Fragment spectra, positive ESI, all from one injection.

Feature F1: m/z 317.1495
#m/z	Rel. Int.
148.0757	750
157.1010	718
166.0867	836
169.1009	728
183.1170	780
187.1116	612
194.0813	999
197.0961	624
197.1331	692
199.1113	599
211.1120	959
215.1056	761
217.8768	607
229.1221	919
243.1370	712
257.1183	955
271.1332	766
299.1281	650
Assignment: The ion is C17H21N2O4+. This scan alone may not settle the call. RT 314 s.
Annotated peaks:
257.1183 C16H17O3+ (CH4N2O lost)
229.1221 C15H17O2+ (C2H4N2O2 lost)
211.1120 C15H15O+
199.1113 C14H15O+
197.1331 C15H17+
197.0961 C14H13O+
194.0813 C10H12NO3+
187.1116 C13H15O+
183.1170 C14H15+
169.1009 C13H13+
166.0867 C9H12NO2+
157.1010 C12H13+
148.0757 C9H10NO+

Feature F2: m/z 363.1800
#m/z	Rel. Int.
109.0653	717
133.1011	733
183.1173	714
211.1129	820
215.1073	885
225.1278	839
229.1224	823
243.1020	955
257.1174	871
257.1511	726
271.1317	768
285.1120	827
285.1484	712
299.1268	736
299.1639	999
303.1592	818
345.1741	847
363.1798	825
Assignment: C20H27O6+; most likely C20H26O6 as [M+H]+. No structure assigned. RT 364 s.
Annotated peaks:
363.1798 precursor
303.1592 C18H23O4+ (C2H4O2 lost)
285.1484 C18H21O3+ (C2H6O3 lost)
285.1120 C17H17O4+ (C3H10O2 lost)
257.1174 C16H17O3+
243.1020 C15H15O3+
229.1224 C15H17O2+
225.1278 C16H17O+
215.1073 C14H15O2+
211.1129 C15H15O+
183.1173 C14H15+
133.1011 C10H13+
109.0653 C7H9O+

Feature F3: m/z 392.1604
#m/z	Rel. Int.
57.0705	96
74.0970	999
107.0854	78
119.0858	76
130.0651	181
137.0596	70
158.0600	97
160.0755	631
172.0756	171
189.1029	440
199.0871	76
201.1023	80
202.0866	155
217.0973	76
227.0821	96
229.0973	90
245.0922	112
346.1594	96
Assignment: Low-mass fragments fit 172.0756 C11H10NO+, 158.0600 C10H8NO+, 130.0651 C9H8N+, 119.0858 C9H11+, 107.0854 C8H11+, 74.0970 C4H12N+, 57.0705 C4H9+. Commonly read as 130.0651 (indole methylene), though other structures fit. RT 373 s.

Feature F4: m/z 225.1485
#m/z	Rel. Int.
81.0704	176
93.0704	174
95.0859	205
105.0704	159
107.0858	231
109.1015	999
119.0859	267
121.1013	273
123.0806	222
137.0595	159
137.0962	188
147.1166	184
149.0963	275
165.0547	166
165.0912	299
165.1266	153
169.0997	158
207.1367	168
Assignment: C13H21O3+; most likely C13H20O3 as [M+H]+. No structure assigned. RT 380 s.
Annotated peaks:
165.0912 C10H13O2+ (C3H8O lost)
149.0963 C10H13O+ (C3H8O2 lost)
147.1166 C11H15+ (C2H6O3 lost)
137.0962 C9H13O+ (C4H8O2 lost)
137.0595 C8H9O2+ (C5H12O lost)
123.0806 C8H11O+
121.1013 C9H13+
119.0859 C9H11+
109.1015 C8H13+
107.0858 C8H11+
105.0704 C8H9+
95.0859 C7H11+
93.0704 C7H9+
81.0704 C6H9+

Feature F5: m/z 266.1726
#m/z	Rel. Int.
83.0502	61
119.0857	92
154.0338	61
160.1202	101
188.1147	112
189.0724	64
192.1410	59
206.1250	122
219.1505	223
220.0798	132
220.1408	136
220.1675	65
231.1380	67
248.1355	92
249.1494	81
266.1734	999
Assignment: Best ion formula, uncertain: C13H25NNaO3+. This ion alone may not settle the call. RT 407 s.

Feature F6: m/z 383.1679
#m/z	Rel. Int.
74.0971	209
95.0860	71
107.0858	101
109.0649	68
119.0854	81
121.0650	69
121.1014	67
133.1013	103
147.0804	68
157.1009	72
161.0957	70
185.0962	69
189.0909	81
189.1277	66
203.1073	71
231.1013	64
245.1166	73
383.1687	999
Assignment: Best ion formula, uncertain: C17H28NaO8+. The call may need more than this one scan. RT 449 s.
Annotated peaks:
383.1687 precursor
231.1013 C14H15O3+
203.1073 C13H15O2+
189.1277 C13H17O+
189.0909 C12H13O2+
185.0962 C13H13O+
161.0957 C11H13O+
157.1009 C12H13+
147.0804 C10H11O+
133.1013 C10H13+
121.1014 C9H13+
121.0650 C8H9O+
119.0854 C9H11+
109.0649 C7H9O+
107.0858 C8H11+
95.0860 C7H11+

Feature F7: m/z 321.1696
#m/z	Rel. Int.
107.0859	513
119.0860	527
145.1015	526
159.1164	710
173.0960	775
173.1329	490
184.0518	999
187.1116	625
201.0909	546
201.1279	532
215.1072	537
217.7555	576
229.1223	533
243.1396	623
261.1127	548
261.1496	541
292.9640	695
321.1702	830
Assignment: C18H25O5+; most likely C18H24O5 as [M+H]+. No structure assigned. RT 465 s.
Annotated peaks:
321.1702 precursor
261.1496 C16H21O3+ (C2H4O2 lost)
261.1127 C15H17O4+ (C3H8O lost)
229.1223 C15H17O2+ (C3H8O3 lost)
215.1072 C14H15O2+
201.1279 C14H17O+
201.0909 C13H13O2+
187.1116 C13H15O+
173.1329 C13H17+
173.0960 C12H13O+
159.1164 C12H15+
145.1015 C11H13+
119.0860 C9H11+
107.0859 C8H11+

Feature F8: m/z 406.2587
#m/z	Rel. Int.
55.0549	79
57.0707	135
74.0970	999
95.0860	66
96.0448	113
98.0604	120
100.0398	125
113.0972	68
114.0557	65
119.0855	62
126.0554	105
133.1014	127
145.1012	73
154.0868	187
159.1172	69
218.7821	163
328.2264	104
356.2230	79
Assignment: C23H36NO5+; most likely C23H35NO5 as [M+H]+. No structure assigned. RT 471 s.
Annotated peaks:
356.2230 C22H30NO3+ (CH6O2 lost)
159.1172 C12H15+
154.0868 C8H12NO2+
145.1012 C11H13+
133.1014 C10H13+
126.0554 C6H8NO2+
119.0855 C9H11+
114.0557 C5H8NO2+
113.0972 C7H13O+
100.0398 C4H6NO2+
98.0604 C5H8NO+
96.0448 C5H6NO+
95.0860 C7H11+
74.0970 C4H12N+
57.0707 C4H9+
55.0549 C4H7+

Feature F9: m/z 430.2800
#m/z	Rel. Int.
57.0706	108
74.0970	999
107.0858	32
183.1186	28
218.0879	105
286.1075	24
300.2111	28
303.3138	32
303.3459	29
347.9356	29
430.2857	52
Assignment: Tentative formulas, best first: C22H40NO7+, score 0.50. Low-mass fragments fit 74.0970 C4H12N+. RT 504 s.

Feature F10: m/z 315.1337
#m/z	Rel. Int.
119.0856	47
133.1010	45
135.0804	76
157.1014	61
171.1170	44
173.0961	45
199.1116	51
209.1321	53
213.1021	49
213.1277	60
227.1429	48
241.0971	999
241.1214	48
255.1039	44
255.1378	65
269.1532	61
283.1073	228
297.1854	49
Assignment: C17H19N2O4+; most likely C17H18N2O4 as [M+H]+. No structure assigned. RT 511 s.
Annotated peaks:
241.0971 C14H13N2O2+ (C3H6O2 lost)
227.1429 C16H19O+ (CN2O3 lost)
213.1277 C15H17O+
213.1021 C13H13N2O+
209.1321 C16H17+
199.1116 C14H15O+
173.0961 C12H13O+
171.1170 C13H15+
157.1014 C12H13+
135.0804 C9H11O+
133.1010 C10H13+
119.0856 C9H11+

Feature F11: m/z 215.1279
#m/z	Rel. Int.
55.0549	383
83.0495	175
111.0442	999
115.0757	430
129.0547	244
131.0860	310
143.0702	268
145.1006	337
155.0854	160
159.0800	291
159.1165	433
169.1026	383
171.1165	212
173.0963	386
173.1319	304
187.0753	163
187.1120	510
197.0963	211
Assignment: Best ion formula, uncertain: C11H19O4+. The call may need more than this one scan. RT 548 s.

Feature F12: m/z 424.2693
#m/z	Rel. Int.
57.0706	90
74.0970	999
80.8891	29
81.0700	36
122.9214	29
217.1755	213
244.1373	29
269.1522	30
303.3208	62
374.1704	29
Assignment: Tentative formulas, best first: C23H38NO6+, score 0.39. Low-mass fragments fit 74.0970 C4H12N+. RT 560 s.

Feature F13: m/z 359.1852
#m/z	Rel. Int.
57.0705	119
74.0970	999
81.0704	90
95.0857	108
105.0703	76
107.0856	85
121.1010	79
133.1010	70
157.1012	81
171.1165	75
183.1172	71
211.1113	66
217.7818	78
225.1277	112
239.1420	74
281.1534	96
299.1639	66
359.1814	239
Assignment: The ion is C21H27O5+. Much of the strong signal is not assigned to this ion. RT 576 s.

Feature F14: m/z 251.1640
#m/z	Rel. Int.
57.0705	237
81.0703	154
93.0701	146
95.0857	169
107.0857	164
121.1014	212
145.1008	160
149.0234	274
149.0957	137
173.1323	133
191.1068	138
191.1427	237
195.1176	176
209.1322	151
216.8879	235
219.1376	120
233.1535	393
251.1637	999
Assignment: C15H23O3+; most likely C15H22O3 as [M+H]+. No structure assigned. RT 581 s.
Annotated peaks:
251.1637 precursor
233.1535 C15H21O2+ (H2O lost)
219.1376 C14H19O2+ (CH4O lost)
191.1427 C13H19O+ (C2H4O2 lost)
191.1068 C12H15O2+ (C3H8O lost)
173.1323 C13H17+ (C2H6O3 lost)
149.0957 C10H13O+
145.1008 C11H13+
121.1014 C9H13+
107.0857 C8H11+
95.0857 C7H11+
93.0701 C7H9+
81.0703 C6H9+
57.0705 C4H9+

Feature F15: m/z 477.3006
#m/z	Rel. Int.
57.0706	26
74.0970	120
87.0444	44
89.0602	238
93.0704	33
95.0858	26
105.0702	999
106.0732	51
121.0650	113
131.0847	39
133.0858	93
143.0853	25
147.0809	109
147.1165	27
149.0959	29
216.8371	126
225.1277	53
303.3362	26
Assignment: Low-mass fragments fit 133.0858 C6H13O3+, 121.0650 C8H9O+, 105.0702 C8H9+, 89.0602 C4H9O2+, 74.0970 C4H12N+. Commonly read as 89.0602 (polyethylene glycol unit), though other structures fit. RT 599 s.

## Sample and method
Source given for the study: environmental samples
Instrument: Q Exactive HF
Preparation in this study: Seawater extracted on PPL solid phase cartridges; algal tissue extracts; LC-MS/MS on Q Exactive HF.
Water position: Benthos
Extract: PPL solid phase extraction
Setting: kelp forest site 2
Material: seawater dissolved organic matter
Data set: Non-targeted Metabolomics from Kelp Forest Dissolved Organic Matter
